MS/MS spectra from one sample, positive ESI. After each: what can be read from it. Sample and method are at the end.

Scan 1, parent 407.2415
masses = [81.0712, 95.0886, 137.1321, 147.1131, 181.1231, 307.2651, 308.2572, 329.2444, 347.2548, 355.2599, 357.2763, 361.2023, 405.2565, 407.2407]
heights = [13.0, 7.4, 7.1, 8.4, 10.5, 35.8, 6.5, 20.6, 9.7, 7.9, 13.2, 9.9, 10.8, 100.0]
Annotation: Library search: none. Formula: undetermined. By mass alone: 137.1321 C10H17+. Retention time: 6.8 min.

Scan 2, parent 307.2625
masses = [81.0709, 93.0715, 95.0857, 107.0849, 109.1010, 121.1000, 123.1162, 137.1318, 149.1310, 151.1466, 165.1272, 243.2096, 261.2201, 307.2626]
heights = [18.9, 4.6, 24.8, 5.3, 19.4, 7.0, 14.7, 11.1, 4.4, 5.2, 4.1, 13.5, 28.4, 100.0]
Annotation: Ion C20H35O2+, likely [M+H]+ of C20H34O2; structure open. Likely class: Fatty Acyls. (p = 0.93). Retention time: 6.8 min.
Peaks: 95.0857 C7H11+ | 107.0849 C8H11+ | 109.1010 C8H13+ | 121.1000 C9H13+ | 123.1162 C9H15+ | 137.1318 C10H17+ | 165.1272 C11H17O+ | 243.2096 C18H27+ (C2H8O2 lost) | 261.2201 C18H29O+ (C2H6O lost) | 307.2626 C20H35O2+ (precursor)

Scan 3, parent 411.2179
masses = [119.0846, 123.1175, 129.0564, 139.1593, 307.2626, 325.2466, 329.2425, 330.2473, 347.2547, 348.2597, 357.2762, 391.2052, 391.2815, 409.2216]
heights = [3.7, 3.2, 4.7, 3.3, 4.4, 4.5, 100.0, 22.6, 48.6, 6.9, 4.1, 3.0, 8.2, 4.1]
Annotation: Ion C20H36NaO5S+, likely [M+Na]+ of C20H36O5S; structure open. Likely class: Fatty Acyls. (p = 0.86). Retention time: 6.8 min.
Peaks: 307.2626 C20H35O2+ | 329.2425 C20H34NaO2+ (H2O3S lost) | 347.2547 C20H36NaO3+ (O2S lost)

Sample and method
Sample origin: Mus musculus
Instrument: maXis
Sample metadata: genotype: wild type; health: obese only; material: feces; antibiotics: none; time: 6 months; method: reverse phase C18, ESI positive, maXis Impact HD; strain: C57Bl/6; extract: ethanol-water (9:1); treatment: high-fat diet
Study: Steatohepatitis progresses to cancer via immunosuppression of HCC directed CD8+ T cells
